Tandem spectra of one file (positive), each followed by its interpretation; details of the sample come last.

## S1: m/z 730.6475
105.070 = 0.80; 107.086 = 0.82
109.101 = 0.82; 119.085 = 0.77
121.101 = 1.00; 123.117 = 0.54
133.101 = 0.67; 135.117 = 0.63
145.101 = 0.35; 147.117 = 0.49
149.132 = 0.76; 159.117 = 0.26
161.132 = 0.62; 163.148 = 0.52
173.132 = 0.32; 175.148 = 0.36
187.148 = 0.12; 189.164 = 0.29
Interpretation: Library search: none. No formula scored well. Fragments with one fitting formula: 173.132 C13H17+, 163.148 C12H19+, 161.132 C12H17+, 159.117 C12H15+, 149.132 C11H17+, 147.117 C11H15+, 145.101 C11H13+, 135.117 C10H15+, 133.101 C10H13+, 123.117 C9H15+, 121.101 C9H13+, 119.085 C9H11+, 109.101 C8H13+, 107.086 C8H11+, 105.070 C8H9+. RT = 9.2 min

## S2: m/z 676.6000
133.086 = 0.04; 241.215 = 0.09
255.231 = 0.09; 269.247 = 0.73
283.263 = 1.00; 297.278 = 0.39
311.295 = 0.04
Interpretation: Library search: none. No formula scored well. RT = 9.3 min

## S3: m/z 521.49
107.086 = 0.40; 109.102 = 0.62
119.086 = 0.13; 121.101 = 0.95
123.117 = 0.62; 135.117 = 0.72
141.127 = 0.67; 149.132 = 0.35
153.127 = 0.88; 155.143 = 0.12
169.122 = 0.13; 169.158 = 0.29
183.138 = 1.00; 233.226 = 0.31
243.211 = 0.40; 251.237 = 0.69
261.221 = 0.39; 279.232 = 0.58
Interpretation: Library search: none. No formula scored well. Fragments with one fitting formula: 169.122 C10H17O2+, 155.143 C10H19O+, 149.132 C11H17+, 141.127 C9H17O+, 135.117 C10H15+, 123.117 C9H15+, 121.101 C9H13+, 119.086 C9H11+, 109.102 C8H13+, 107.086 C8H11+. RT = 9.3 min

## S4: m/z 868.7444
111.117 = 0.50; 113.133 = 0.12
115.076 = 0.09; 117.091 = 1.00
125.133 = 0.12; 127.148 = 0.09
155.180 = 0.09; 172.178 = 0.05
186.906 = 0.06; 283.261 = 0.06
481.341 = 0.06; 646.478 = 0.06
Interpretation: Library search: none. No formula scored well. Fragments with one fitting formula: 127.148 C9H19+, 125.133 C9H17+, 117.091 C6H13O2+, 115.076 C6H11O2+, 113.133 C8H17+, 111.117 C8H15+. RT = 9.4 min

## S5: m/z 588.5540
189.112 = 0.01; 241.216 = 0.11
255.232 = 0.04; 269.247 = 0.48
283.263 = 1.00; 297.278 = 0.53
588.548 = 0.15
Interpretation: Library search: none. No formula scored well. RT = 9.4 min

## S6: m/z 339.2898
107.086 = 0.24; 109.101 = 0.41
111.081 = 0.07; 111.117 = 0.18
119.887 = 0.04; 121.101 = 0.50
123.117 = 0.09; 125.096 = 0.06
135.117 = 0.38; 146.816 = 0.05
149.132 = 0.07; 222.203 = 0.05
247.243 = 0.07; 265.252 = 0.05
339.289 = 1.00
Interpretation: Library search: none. No formula scored well. Fragments with one fitting formula: 149.132 C11H17+, 135.117 C10H15+, 125.096 C8H13O+, 123.117 C9H15+, 121.101 C9H13+, 111.117 C8H15+, 111.081 C7H11O+, 109.101 C8H13+, 107.086 C8H11+. RT = 9.4 min

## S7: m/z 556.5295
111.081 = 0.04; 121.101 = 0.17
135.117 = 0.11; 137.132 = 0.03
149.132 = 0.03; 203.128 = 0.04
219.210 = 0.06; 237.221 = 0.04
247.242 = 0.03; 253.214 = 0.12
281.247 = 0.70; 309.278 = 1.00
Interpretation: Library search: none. No formula scored well. Fragments with one fitting formula: 135.117 C10H15+, 121.101 C9H13+. RT = 9.4 min

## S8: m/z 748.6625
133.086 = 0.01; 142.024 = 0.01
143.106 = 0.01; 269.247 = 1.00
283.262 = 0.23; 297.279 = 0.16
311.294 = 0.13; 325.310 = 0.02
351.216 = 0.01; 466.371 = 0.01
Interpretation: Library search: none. No formula scored well. RT = 9.7 min

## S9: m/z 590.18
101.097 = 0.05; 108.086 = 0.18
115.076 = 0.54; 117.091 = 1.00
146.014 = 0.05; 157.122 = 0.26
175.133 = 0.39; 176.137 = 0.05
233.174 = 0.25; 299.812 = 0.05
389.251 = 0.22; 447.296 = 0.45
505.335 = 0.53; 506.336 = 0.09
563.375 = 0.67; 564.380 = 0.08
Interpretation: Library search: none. No formula scored well. Fragments with one fitting formula: 157.122 C9H17O2+, 117.091 C6H13O2+, 115.076 C6H11O2+. RT = 9.7 min

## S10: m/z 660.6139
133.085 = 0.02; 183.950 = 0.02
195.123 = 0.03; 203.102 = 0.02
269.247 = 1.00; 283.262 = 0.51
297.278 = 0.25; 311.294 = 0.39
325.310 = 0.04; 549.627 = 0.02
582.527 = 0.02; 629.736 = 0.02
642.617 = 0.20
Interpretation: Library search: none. No formula scored well. RT = 9.8 min

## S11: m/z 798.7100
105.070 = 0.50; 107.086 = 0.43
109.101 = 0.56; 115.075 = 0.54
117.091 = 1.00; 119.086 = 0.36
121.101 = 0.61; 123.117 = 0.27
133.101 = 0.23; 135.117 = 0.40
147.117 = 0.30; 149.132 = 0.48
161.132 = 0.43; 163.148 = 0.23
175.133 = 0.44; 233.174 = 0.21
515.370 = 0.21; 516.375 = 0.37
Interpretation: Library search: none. No formula scored well. Fragments with one fitting formula: 163.148 C12H19+, 161.132 C12H17+, 149.132 C11H17+, 147.117 C11H15+, 135.117 C10H15+, 133.101 C10H13+, 123.117 C9H15+, 121.101 C9H13+, 119.086 C9H11+, 117.091 C6H13O2+, 115.075 C6H11O2+, 109.101 C8H13+, 107.086 C8H11+, 105.070 C8H9+. RT = 9.9 min

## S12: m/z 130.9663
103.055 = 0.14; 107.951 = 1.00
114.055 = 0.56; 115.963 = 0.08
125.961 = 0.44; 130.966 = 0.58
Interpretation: Likely inorganic or metal-containing ion. Confidence 0.65. RT = 12.0 min

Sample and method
Organisms in the study include: Homo sapiens, Felis catus
Mass spectrometer: qExactive
Method: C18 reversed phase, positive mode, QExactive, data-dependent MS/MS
Extract: 70% methanol swab extract
Title: Fermentation Festival Samples GNPS
Keywords: Fermentation
Repository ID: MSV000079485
